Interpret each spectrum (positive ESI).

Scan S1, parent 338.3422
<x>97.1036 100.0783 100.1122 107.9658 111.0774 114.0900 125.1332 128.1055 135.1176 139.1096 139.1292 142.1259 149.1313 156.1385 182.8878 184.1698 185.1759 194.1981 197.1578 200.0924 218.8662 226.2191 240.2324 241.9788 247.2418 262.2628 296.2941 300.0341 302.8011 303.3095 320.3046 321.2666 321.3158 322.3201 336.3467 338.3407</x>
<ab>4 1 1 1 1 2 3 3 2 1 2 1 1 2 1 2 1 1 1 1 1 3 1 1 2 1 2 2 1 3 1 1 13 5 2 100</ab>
<ion>"" "" "C6H14N+" "" "" "C6H12NO+" "C9H17+" "C7H14NO+" "C10H15+" "C9H15O+" "" "" "C11H17+" "C9H18NO+" "" "C11H22NO+" "" "" "" "" "" "" "C15H30NO+ (C7H14 lost)" "" "" "" "C19H38NO+ (C3H6 lost)" "" "" "" "" "" "C22H41O+ (NH3 lost)" "" "" "precursor"</ion>
Identity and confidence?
Likely the lipid FA 22:1 amide (C22H43NO, [M+H]+). RT 8.4 min.

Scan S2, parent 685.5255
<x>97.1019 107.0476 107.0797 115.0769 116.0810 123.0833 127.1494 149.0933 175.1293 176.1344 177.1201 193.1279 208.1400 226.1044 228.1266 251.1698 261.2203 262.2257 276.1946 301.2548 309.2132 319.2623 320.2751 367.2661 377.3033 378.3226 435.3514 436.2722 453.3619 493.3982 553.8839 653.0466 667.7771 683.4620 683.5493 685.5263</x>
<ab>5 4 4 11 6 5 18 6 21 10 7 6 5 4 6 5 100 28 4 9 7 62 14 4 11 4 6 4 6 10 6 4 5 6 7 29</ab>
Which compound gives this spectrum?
By mass alone: 127.1494 C9H19+, 115.0769 C6H11O2+. Formula: undetermined. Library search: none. RT 8.5 min.

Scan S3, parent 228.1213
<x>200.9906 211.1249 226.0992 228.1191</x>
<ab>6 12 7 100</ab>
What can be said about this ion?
The ion is C9H19NNaO4+. Another ion of the same compound would help confirm this. RT 8.6 min.

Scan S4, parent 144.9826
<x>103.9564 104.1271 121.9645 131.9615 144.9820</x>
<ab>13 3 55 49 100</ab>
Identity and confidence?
Reads as chromium adduct ion (CrC2H7NO3+). RT 8.6 min.

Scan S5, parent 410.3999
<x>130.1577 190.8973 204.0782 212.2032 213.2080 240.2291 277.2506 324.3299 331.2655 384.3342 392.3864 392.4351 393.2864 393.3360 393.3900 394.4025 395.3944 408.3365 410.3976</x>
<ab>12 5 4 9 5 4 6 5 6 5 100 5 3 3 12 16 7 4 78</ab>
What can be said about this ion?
Losses from the precursor: H2O to 392.3864. Formula candidates: C26H52NO2+ 0.92. The first would be C26H51NO2 as [M+H]+. Assuming C26H52NO2+: fragments: 392.3864 C26H50NO+, 240.2291 C15H30NO+, 130.1577 C8H20N+. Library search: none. RT 8.6 min.

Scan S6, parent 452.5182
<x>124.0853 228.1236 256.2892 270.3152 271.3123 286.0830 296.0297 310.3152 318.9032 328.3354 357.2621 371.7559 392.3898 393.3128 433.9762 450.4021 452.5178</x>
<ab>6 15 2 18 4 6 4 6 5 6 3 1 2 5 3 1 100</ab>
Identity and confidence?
Tentative composition C31H66N+. RT 8.7 min.

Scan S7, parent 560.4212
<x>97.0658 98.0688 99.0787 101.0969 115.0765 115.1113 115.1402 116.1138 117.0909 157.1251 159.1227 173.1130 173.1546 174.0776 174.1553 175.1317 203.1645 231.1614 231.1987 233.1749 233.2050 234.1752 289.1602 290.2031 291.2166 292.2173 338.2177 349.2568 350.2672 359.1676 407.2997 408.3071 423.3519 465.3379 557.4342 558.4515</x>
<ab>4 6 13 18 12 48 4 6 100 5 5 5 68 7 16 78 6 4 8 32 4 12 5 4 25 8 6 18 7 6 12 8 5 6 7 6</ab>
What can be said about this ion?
Formula candidates: C30H58NO8+ 0.10. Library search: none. RT 8.7 min.

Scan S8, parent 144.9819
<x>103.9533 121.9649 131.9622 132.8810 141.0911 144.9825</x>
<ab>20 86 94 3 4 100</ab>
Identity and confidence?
Reads as inorganic or metal-containing ion. RT 8.7 min.

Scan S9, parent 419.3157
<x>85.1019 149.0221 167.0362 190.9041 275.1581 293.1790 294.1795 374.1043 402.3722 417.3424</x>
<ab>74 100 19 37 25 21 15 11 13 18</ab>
<ion>"C6H13+" "C8H5O3+" "" "" "" "" "" "" "" ""</ion>
Annotation?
Likely Diisononyl phthalate, CC(C)CCCCCCOC(=O)c1ccccc1C(=O)OCCCCCCC(C)C or a close isomer (C26H42O4, [M+H]+). Class: Benzene and substituted derivatives. This scan alone may not settle the call. RT 8.8 min.
Ranked candidates for C26H42O4 [M+H]+: Diisononyl phthalate, CC(C)CCCCCCOC(=O)c1ccccc1C(=O)OCCCCCCC(C)C, p=0.35; Bis(3,5,5-trimethylhexyl) phthalate, CC(CCOC(=O)c1ccccc1C(=O)OCCC(C)CC(C)(C)C)CC(C)(C)C, p=0.12; bis(3,3-dimethylheptan-2-yl) benzene-1,2-dicarboxylate, CCCCC(C)(C)C(C)OC(=O)c1ccccc1C(=O)OC(C)C(C)(C)CCCC, p=0.06; bis(4,5,5-trimethylhexyl) benzene-1,2-dicarboxylate, CC(CCCOC(=O)c1ccccc1C(=O)OCCCC(C)C(C)(C)C)C(C)(C)C, p=0.04; bis(4,6-dimethylheptyl) benzene-1,2-dicarboxylate, CC(C)CC(C)CCCOC(=O)c1ccccc1C(=O)OCCCC(C)CC(C)C, p=0.03; something else, p=0.40

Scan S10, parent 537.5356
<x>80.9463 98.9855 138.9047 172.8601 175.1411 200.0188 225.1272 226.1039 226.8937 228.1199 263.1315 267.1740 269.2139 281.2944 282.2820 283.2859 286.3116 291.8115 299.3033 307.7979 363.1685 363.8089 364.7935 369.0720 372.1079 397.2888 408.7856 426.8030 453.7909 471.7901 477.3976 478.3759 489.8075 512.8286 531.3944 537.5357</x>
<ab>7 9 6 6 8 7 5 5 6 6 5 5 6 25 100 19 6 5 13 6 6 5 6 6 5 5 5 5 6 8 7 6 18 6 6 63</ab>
<ion>"" "" "" "" "" "" "" "" "" "" "" "" "" "C18H37N2+" "C18H36NO+" "" "C18H40NO+" "" "C18H39N2O+" "" "" "" "" "" "" "" "" "" "" "" "" "" "" "" "" "precursor"</ion>
Identity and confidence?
[M+H]+ of C34H68N2O2; a weak lead is N-[2-(hexadecanoylamino)ethyl]hexadecanamide, CCCCCCCCCCCCCCCC(=O)NCCNC(=O)CCCCCCCCCCCCCCC or something close to it. Class: Fatty Acyls. This scan alone may not settle the call. RT 8.8 min.
Ranked candidates for C34H68N2O2 [M+H]+: N-[2-(hexadecanoylamino)ethyl]hexadecanamide, CCCCCCCCCCCCCCCC(=O)NCCNC(=O)CCCCCCCCCCCCCCC, p=0.63; something else, p=0.37

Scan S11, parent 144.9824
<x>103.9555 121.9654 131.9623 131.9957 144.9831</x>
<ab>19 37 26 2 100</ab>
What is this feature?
Reads as chromium adduct ion (CrC2H7NO3+). RT 8.8 min.

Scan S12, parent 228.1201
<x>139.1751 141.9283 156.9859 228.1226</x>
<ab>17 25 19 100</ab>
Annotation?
The ion is C9H19NNaO4+. Another ion of the same compound would help confirm this. RT 8.8 min.

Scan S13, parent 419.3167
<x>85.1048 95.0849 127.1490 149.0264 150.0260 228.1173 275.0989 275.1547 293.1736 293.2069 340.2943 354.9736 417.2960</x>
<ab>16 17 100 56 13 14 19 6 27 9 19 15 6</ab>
<ion>"" "C7H11+" "C9H19+" "" "" "" "" "" "C17H25O4+" "" "" "" ""</ion>
Best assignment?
[M+H]+ of C26H42O4; a weak lead is Diisononyl phthalate, CC(C)CCCCCCOC(=O)c1ccccc1C(=O)OCCCCCCC(C)C or something close to it. Class: Benzene and substituted derivatives. This scan alone may not settle the call. RT 8.8 min.
Ranked candidates for C26H42O4 [M+H]+: Diisononyl phthalate, CC(C)CCCCCCOC(=O)c1ccccc1C(=O)OCCCCCCC(C)C, p=0.38; Bis(3,5,5-trimethylhexyl) phthalate, CC(CCOC(=O)c1ccccc1C(=O)OCCC(C)CC(C)(C)C)CC(C)(C)C, p=0.09; Dinonyl phthalate, CCCCCCCCCOC(=O)c1ccccc1C(=O)OCCCCCCCCC, p=0.06; bis(2,3-dimethylheptan-2-yl) benzene-1,2-dicarboxylate, CCCCC(C)C(C)(C)OC(=O)c1ccccc1C(=O)OC(C)(C)C(C)CCCC, p=0.04; Di(2,6-dimethyl-4-heptyl) phthalate, CC(C)CC(CC(C)C)OC(=O)c1ccccc1C(=O)OC(CC(C)C)CC(C)C, p=0.04; something else, p=0.39

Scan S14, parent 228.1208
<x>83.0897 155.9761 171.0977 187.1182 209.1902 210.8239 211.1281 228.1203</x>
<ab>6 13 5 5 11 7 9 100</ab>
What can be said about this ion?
The ion is C9H19NNaO4+. Another ion of the same compound would help confirm this. RT 8.8 min.

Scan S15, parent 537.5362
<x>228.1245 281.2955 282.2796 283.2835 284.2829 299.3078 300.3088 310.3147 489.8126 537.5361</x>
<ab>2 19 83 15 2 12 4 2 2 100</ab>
<ion>"" "C18H37N2+" "C18H36NO+" "" "" "C18H39N2O+" "" "" "" "precursor"</ion>
Which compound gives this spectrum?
[M+H]+ of C34H68N2O2; a weak lead is N-[2-(hexadecanoylamino)ethyl]hexadecanamide, CCCCCCCCCCCCCCCC(=O)NCCNC(=O)CCCCCCCCCCCCCCC or something close to it. Class: Fatty Acyls. RT 8.8 min.
Ranked candidates for C34H68N2O2 [M+H]+: N-[2-(hexadecanoylamino)ethyl]hexadecanamide, CCCCCCCCCCCCCCCC(=O)NCCNC(=O)CCCCCCCCCCCCCCC, p=0.68; something else, p=0.32

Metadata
Species: Homo sapiens
MS platform: maXis
Preparation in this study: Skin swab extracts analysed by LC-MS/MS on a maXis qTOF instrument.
Sample metadata: material: skin swab extract
Title: skin swabs
MassIVE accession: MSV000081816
